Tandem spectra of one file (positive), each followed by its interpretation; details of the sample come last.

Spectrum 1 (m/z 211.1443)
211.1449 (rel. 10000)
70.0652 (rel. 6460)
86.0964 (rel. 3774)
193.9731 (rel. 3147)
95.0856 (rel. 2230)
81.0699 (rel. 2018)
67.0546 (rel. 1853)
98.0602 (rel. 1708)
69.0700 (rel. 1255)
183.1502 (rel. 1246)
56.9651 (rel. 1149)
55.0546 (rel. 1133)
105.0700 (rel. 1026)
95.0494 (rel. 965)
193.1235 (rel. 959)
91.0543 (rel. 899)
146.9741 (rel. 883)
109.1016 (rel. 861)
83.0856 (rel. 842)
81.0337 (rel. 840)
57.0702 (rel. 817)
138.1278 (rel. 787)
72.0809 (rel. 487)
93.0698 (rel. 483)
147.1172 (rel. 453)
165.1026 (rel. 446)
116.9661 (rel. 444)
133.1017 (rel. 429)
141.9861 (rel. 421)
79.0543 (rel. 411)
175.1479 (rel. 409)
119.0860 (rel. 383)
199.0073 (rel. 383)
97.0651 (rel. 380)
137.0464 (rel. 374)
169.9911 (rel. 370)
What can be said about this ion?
Likely Cyclo(proline-leucine), CC(C)CC1NC(=O)C2CCCN2C1=O or a close isomer (C11H18N2O2, [M+H]+). Likely class: Carboxylic acids and derivatives. RT = 450 s.
Ranked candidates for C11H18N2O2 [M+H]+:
Cyclo(proline-leucine), CC(C)CC1NC(=O)C2CCCN2C1=O: 43%
none of these: 57%
Peak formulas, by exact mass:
55.0546 = C4H7+
57.0702 = C4H9+
67.0546 = C5H7+
69.0700 = C5H9+
70.0652 = C4H8N+
72.0809 = C4H10N+
79.0543 = C6H7+
81.0337 = C5H5O+
81.0699 = C6H9+
83.0856 = C6H11+
86.0964 = C5H12N+
91.0543 = C7H7+
93.0698 = C7H9+
95.0494 = C6H7O+
95.0856 = C7H11+
97.0651 = C6H9O+
98.0602 = C5H8NO+
105.0700 = C8H9+
109.1016 = C8H13+
119.0860 = C9H11+ (loss of C2H8N2O2)
133.1017 = C10H13+ (loss of CH6N2O2)
138.1278 = C9H16N+ (loss of C2H3NO2)
165.1026 = C9H13N2O+ (loss of C2H6O)
183.1502 = C10H19N2O+ (loss of CO)
211.1449 = C11H19N2O2+ precursor

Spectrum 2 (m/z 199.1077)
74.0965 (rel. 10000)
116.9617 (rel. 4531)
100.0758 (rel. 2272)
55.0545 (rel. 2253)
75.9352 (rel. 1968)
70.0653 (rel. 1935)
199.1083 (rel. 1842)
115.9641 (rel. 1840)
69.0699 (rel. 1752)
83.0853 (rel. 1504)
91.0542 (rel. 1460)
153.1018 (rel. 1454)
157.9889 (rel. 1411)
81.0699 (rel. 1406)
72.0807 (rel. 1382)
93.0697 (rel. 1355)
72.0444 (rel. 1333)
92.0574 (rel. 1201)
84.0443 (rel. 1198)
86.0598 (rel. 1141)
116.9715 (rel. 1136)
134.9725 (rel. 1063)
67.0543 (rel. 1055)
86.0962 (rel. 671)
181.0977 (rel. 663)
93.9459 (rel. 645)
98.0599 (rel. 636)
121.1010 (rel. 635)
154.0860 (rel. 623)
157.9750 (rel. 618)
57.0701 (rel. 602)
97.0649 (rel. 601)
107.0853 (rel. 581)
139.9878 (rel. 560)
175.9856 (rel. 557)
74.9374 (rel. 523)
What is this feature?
Tentatively Metharbital, CCC1(CC)C(=O)NC(=O)N(C)C1=O (C9H14N2O3, [M+H]+). RT = 346 s.
Ranked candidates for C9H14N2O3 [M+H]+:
Metharbital, CCC1(CC)C(=O)NC(=O)N(C)C1=O: 53%
Probarbital, CCC1(C(C)C)C(=O)NC(=O)NC1=O: 6%
none of these: 41%
Peak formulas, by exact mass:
55.0545 = C4H7+
57.0701 = C4H9+
67.0543 = C5H7+
69.0699 = C5H9+
70.0653 = C4H8N+
72.0444 = C3H6NO+
72.0807 = C4H10N+
74.0965 = C4H12N+
81.0699 = C6H9+
83.0853 = C6H11+
84.0443 = C4H6NO+
86.0598 = C4H8NO+
86.0962 = C5H12N+
91.0542 = C7H7+
93.0697 = C7H9+
97.0649 = C6H9O+
98.0599 = C5H8NO+
100.0758 = C5H10NO+ (loss of C4H5NO2)
107.0853 = C8H11+ (loss of CH4N2O3)
153.1018 = C8H13N2O+ (loss of CH2O2)
154.0860 = C8H12NO2+ (loss of CH3NO)
181.0977 = C9H13N2O2+ (loss of H2O)
199.1083 = C9H15N2O3+ precursor

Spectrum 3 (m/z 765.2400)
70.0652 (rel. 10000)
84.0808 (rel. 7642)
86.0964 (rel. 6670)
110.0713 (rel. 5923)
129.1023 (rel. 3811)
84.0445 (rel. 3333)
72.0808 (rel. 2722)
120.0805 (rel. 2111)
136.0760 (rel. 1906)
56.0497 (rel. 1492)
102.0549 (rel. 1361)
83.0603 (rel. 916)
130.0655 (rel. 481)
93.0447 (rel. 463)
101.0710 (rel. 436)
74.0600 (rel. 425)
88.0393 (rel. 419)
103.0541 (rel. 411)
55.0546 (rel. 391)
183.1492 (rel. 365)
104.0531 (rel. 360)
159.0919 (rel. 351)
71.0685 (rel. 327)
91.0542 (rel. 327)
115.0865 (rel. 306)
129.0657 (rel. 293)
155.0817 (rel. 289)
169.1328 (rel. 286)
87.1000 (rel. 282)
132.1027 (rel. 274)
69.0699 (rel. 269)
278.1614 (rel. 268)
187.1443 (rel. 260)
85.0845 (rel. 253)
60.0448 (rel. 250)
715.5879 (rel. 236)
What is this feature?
Small ions: 136.0760 C8H10NO+, 129.1023 C6H13N2O+, 120.0805 C8H10N+, 110.0713 C5H8N3+, 102.0549 C4H8NO2+, 86.0964 C5H12N+, 84.0808 C5H10N+, 84.0445 C4H6NO+, 83.0603 C4H7N2+, 72.0808 C4H10N+, 70.0652 C4H8N+, 56.0497 C3H6N+. RT = 368 s

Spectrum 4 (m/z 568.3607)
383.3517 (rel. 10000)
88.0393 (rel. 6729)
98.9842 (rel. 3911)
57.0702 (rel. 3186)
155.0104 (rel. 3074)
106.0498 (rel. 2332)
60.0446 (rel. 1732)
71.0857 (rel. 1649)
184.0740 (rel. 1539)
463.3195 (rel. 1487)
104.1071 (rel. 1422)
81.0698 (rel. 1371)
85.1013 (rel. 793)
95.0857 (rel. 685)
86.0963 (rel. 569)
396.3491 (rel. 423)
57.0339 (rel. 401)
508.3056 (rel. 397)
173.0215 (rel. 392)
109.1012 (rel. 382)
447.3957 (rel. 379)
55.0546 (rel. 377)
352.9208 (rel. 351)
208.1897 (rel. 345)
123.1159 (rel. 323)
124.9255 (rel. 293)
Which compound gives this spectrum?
Tentatively the lipid LPS 21:0 (C27H54NO9P, [M+H]+). RT = 202 s.
Peak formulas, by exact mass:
57.0339 = C3H5O+
57.0702 = C4H9+
60.0446 = C2H6NO+
71.0857 = C5H11+
81.0698 = C6H9+
85.1013 = C6H13+
86.0963 = C5H12N+
88.0393 = C3H6NO2+
95.0857 = C7H11+
98.9842 = H4O4P+
104.1071 = C5H14NO+
106.0498 = C3H8NO3+
155.0104 = C3H8O5P+
184.0740 = C5H15NO4P+
383.3517 = C24H47O3+
463.3195 = C24H48O6P+

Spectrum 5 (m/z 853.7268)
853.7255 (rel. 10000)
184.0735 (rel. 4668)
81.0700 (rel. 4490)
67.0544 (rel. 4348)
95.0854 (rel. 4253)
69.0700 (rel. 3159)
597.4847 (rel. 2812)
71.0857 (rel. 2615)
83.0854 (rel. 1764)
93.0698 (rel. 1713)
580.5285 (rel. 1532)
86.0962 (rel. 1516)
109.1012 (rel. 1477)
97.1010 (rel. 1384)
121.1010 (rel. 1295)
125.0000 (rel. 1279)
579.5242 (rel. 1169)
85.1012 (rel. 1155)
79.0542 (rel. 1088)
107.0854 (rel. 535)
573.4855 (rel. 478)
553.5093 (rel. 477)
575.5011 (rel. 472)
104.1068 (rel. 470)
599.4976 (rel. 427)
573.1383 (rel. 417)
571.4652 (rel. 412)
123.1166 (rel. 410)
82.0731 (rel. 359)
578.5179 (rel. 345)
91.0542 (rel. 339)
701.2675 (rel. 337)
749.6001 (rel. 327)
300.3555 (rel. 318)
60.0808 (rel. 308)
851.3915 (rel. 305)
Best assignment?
Small ions: 123.1166 C9H15+, 121.1010 C9H13+, 109.1012 C8H13+, 107.0854 C8H11+, 104.1068 C5H14NO+, 97.1010 C7H13+, 95.0854 C7H11+, 93.0698 C7H9+, 91.0542 C7H7+, 86.0962 C5H12N+, 85.1012 C6H13+, 83.0854 C6H11+, 81.0700 C6H9+, 79.0542 C6H7+, 71.0857 C5H11+, 69.0700 C5H9+, 67.0544 C5H7+, 60.0808 C3H10N+. RT = 247 s

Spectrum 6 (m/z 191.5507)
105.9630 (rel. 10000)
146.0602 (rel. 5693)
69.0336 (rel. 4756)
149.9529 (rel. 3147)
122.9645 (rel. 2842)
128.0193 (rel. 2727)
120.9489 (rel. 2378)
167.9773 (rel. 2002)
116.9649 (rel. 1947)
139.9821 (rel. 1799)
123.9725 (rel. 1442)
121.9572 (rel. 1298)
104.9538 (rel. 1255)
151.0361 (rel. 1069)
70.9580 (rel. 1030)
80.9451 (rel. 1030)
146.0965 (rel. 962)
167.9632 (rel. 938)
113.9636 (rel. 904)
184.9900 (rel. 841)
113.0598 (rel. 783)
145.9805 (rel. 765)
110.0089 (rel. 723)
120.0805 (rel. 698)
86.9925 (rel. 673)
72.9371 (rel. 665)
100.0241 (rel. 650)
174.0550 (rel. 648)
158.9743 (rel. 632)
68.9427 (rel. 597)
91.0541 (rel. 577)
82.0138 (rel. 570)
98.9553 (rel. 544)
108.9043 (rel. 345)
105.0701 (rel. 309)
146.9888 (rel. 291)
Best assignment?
Likely inorganic or metal-containing ion. RT = 355 s

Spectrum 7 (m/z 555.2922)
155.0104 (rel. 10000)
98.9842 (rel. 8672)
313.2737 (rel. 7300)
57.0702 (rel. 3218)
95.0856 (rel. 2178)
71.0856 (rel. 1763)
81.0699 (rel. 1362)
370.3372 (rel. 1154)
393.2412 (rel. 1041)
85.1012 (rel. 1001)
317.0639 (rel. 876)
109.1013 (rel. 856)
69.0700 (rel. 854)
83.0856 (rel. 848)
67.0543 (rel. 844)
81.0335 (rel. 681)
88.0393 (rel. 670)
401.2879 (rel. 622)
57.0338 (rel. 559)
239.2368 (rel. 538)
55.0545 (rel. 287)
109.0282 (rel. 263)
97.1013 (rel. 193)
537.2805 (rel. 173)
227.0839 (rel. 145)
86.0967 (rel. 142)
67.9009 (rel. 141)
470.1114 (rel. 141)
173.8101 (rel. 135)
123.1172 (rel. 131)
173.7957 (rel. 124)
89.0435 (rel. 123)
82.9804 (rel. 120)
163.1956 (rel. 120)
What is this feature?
Likely the lipid LPI 16:0 (C25H49O12P, [M+H-H2O]+). RT = 177 s.
Peak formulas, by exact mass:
57.0338 = C3H5O+
57.0702 = C4H9+
67.0543 = C5H7+
69.0700 = C5H9+
71.0856 = C5H11+
81.0335 = C5H5O+
81.0699 = C6H9+
83.0856 = C6H11+
85.1012 = C6H13+
95.0856 = C7H11+
98.9842 = H4O4P+
109.1013 = C8H13+
155.0104 = C3H8O5P+
239.2368 = C16H31O+
313.2737 = C19H37O3+
317.0639 = C9H18O10P+
393.2412 = C19H38O6P+

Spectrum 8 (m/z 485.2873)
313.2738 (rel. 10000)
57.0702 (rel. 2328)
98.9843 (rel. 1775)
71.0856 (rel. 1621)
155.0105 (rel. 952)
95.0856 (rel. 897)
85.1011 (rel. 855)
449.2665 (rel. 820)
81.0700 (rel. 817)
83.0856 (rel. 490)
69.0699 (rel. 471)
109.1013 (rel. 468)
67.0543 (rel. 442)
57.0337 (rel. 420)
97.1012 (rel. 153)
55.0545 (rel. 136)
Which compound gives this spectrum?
Tentatively the lipid LPG 16:0 (C22H45O9P, [M+H]+). RT = 178 s.
Peak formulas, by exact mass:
57.0337 = C3H5O+
57.0702 = C4H9+
67.0543 = C5H7+
69.0699 = C5H9+
71.0856 = C5H11+
81.0700 = C6H9+
83.0856 = C6H11+
85.1011 = C6H13+
95.0856 = C7H11+
98.9843 = H4O4P+
109.1013 = C8H13+
155.0105 = C3H8O5P+
313.2738 = C19H37O3+
449.2665 = C22H42O7P+ (loss of 2 H2O)

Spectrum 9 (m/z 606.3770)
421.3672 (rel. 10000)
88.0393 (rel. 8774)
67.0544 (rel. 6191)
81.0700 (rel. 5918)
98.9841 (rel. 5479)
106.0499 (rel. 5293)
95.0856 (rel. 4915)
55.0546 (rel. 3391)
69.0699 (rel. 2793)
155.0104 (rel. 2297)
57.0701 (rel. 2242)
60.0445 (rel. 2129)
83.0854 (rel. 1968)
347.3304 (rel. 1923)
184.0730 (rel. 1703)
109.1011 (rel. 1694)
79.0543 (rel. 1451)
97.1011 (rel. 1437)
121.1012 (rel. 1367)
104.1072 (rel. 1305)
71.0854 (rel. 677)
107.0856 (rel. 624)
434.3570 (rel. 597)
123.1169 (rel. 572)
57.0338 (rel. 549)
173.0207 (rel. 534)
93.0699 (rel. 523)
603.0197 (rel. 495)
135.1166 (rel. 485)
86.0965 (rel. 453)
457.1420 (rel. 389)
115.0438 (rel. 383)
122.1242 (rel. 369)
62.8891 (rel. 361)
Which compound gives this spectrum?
Likely the lipid LPS 24:2 (C30H56NO9P, [M+H]+). RT = 201 s.
Peak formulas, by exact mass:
55.0546 = C4H7+
57.0338 = C3H5O+
57.0701 = C4H9+
60.0445 = C2H6NO+
67.0544 = C5H7+
69.0699 = C5H9+
71.0854 = C5H11+
79.0543 = C6H7+
81.0700 = C6H9+
83.0854 = C6H11+
86.0965 = C5H12N+
88.0393 = C3H6NO2+
93.0699 = C7H9+
95.0856 = C7H11+
97.1011 = C7H13+
98.9841 = H4O4P+
104.1072 = C5H14NO+
106.0499 = C3H8NO3+
107.0856 = C8H11+
109.1011 = C8H13+
121.1012 = C9H13+
123.1169 = C9H15+
135.1166 = C10H15+
155.0104 = C3H8O5P+
173.0207 = C3H10O6P+
184.0730 = C5H15NO4P+
347.3304 = C24H43O+
421.3672 = C27H49O3+

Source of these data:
MS platform: Q Exactive
Sample metadata: run type: blank; method: reverse phase C8, positive ESI, Q Exactive Plus, ddMS2
Title: Mice GIMap Large-Intestine Positive
Repository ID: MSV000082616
